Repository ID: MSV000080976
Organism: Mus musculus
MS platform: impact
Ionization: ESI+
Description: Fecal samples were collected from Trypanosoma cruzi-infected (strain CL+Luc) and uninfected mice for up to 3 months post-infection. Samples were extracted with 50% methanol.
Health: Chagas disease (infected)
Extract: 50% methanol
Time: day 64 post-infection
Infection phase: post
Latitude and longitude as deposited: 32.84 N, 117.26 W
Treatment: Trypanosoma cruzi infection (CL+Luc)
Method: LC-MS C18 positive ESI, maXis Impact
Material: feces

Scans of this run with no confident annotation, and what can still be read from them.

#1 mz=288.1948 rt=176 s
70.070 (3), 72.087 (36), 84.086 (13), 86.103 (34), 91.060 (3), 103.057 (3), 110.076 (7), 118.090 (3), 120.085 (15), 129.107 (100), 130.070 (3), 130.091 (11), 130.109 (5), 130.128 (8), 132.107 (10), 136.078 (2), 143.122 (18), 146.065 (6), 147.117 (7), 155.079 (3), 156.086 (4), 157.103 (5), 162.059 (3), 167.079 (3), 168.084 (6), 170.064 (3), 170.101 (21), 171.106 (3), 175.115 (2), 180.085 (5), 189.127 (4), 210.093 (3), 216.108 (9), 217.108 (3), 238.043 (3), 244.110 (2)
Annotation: Peaks explained: 157.103 C12H13+, 147.117 C11H15+. Ion C13H26N3O4+, likely [M+H]+ of C13H25N3O4; structure open. Some main peaks are unassigned, so the spectrum may be mixed.

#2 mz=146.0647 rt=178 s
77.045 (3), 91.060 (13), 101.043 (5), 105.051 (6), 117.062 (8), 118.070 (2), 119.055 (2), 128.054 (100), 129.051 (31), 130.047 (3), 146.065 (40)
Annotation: Ion C6H12NOS+, likely [M+H]+ of C6H11NOS; structure open. This scan alone may not settle the call.

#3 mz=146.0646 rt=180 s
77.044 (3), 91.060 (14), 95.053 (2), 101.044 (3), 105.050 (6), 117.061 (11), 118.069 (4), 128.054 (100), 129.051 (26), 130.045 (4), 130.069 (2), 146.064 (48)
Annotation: Ion C6H12NOS+, likely [M+H]+ of C6H11NOS; structure open. This scan alone may not settle the call.

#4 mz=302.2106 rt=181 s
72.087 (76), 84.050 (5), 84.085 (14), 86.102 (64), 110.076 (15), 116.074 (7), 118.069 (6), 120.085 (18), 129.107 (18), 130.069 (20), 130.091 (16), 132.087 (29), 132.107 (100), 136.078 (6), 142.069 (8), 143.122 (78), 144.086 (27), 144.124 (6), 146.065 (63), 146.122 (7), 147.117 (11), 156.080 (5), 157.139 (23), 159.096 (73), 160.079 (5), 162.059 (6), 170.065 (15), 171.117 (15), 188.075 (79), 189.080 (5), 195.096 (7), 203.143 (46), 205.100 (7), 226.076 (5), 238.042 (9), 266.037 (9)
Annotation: Ion formula probably C14H28N3O4+. This scan alone may not settle the call. Some main peaks are unassigned, so the spectrum may be mixed.

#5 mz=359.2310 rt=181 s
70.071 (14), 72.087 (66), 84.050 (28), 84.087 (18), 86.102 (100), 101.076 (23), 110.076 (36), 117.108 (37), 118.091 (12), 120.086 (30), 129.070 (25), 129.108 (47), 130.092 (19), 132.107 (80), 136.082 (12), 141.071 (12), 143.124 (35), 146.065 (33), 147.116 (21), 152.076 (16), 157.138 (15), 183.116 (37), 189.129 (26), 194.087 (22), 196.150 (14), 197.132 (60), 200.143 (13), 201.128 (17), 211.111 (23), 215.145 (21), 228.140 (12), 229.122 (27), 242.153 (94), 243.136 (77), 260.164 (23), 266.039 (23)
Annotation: Ion formula C16H31N4O5+; adduct and structure open. This scan alone may not settle the call. Some main peaks are unassigned, so the spectrum may be mixed.

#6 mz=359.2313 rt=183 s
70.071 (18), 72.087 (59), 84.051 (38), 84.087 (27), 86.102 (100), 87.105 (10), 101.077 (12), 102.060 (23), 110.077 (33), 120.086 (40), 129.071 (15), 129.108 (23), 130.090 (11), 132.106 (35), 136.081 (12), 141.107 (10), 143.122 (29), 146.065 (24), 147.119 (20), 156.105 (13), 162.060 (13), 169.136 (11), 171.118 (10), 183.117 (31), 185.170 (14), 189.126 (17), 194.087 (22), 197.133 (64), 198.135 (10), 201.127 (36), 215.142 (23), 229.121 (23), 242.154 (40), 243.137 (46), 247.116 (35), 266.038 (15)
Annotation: Ion formula probably C16H31N4O5+. This scan alone may not settle the call. Some main peaks are unassigned, so the spectrum may be mixed.

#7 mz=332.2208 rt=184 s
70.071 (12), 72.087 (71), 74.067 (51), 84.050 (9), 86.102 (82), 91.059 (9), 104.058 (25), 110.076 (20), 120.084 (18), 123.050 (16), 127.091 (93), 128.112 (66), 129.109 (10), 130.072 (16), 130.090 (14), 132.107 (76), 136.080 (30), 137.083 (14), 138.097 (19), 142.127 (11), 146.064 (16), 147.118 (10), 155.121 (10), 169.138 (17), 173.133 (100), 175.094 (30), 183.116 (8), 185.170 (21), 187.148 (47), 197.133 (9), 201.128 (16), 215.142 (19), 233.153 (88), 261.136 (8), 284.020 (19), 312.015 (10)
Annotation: Fragments: 233.153 C10H21N2O4+, 173.133 C13H17+. Ion formula probably C15H30N3O5+. Some main peaks are unassigned, so the spectrum may be mixed.

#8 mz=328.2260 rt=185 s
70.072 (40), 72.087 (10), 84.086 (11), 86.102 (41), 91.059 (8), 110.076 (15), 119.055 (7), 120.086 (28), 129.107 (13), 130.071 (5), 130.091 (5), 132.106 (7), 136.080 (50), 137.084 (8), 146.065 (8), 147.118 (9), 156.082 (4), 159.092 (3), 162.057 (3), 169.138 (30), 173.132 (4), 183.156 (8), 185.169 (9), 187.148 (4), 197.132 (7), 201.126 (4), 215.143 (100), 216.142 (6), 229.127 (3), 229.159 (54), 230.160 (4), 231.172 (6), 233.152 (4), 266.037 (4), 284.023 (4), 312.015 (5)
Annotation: Ion formula probably C16H30N3O4+. Some main peaks are unassigned, so the spectrum may be mixed.

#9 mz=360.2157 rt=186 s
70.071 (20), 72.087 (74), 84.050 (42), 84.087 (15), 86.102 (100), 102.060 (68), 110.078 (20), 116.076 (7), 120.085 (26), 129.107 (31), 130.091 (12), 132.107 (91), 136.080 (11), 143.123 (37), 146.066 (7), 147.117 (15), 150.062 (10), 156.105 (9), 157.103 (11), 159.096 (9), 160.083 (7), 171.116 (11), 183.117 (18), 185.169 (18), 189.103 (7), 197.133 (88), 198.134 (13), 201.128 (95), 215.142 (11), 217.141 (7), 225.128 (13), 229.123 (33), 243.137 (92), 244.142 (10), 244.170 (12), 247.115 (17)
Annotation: Peaks explained: 243.137 C11H19N2O4+, 229.123 C15H17O2+, 201.128 C14H17O+, 197.133 C15H17+. Ion C16H30N3O6+, likely [M+H]+ of C16H29N3O6; structure open. Some main peaks are unassigned, so the spectrum may be mixed.

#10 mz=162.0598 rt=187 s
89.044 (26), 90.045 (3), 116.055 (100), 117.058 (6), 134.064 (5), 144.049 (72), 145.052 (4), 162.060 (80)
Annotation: Ion formula probably C6H12NO2S+. This scan alone may not settle the call.

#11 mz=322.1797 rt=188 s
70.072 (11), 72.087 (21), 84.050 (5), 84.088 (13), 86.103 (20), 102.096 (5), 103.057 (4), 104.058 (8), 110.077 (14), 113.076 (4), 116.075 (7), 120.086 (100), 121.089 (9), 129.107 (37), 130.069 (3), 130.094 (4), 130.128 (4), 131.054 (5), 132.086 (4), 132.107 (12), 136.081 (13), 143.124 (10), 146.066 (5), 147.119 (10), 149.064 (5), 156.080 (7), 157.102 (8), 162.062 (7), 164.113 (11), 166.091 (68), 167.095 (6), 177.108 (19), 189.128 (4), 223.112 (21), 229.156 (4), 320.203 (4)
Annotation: Ion formula probably C16H24N3O4+. This scan alone may not settle the call. Some main peaks are unassigned, so the spectrum may be mixed.

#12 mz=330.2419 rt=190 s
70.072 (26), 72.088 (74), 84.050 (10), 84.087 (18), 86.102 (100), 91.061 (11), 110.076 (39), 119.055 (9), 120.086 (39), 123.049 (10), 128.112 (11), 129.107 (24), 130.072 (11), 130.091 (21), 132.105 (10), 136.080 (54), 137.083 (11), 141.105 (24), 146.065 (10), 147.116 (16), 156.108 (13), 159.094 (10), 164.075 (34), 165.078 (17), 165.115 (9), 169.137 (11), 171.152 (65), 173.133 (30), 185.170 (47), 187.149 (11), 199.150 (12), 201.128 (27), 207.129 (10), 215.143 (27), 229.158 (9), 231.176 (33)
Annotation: Ion formula probably C16H32N3O4+. This scan alone may not settle the call. Some main peaks are unassigned, so the spectrum may be mixed.

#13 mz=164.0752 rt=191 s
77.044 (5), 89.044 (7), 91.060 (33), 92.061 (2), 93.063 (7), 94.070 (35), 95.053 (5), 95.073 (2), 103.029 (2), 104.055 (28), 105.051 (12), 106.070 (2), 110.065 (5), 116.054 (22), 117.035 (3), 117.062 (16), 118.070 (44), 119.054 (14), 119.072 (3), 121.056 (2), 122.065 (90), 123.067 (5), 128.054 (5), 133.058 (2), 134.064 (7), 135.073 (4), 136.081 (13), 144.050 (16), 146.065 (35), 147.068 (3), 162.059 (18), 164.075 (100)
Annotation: Ion formula probably C6H14NO2S+. This scan alone may not settle the call.

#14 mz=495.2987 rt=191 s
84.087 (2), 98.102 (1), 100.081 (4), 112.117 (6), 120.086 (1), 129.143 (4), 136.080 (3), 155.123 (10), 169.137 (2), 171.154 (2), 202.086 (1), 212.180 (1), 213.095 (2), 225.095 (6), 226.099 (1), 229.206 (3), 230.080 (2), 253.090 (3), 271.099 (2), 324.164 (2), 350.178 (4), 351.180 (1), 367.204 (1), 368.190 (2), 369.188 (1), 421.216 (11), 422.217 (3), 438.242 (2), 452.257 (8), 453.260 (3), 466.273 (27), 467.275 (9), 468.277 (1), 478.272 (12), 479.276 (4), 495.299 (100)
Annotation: Main product ions: 478.272 C28H36N3O4+, 466.273 C27H36N3O4+, 421.216 C25H29N2O4+. Ion C28H39N4O4+, likely [M+H]+ of C28H38N4O4; structure open. Class: Macrolactams.
Possible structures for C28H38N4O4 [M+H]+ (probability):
O=C1CC2NCCCNCCCCN(CCCN1)C(=O)CCc1ccc(O)c(c1)Oc1ccc2cc1 (in silico), p=0.17
none of these, p=0.83

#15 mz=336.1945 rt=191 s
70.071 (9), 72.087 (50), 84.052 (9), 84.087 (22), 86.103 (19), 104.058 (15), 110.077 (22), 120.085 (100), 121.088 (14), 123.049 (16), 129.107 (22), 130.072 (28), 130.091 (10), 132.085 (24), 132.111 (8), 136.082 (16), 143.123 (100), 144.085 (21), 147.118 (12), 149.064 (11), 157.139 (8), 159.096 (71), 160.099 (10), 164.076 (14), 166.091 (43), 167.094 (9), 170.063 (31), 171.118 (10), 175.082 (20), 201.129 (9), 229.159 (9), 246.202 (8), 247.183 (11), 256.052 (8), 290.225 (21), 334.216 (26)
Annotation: Fragments: 247.183 C15H23N2O+, 201.129 C14H17O+, 171.118 C13H15+, 147.118 C11H15+. Ion formula probably C17H26N3O4+. Some main peaks are unassigned, so the spectrum may be mixed.

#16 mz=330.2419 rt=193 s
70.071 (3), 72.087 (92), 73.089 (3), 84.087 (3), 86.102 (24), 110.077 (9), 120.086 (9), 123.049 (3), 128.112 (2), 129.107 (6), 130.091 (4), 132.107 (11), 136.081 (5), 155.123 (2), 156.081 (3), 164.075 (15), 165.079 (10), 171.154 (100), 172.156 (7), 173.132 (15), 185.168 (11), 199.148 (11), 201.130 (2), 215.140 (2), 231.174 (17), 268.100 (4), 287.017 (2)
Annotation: Fragments: 199.148 C15H19+, 173.132 C13H17+. Ion formula probably C16H32N3O4+. Some main peaks are unassigned, so the spectrum may be mixed.
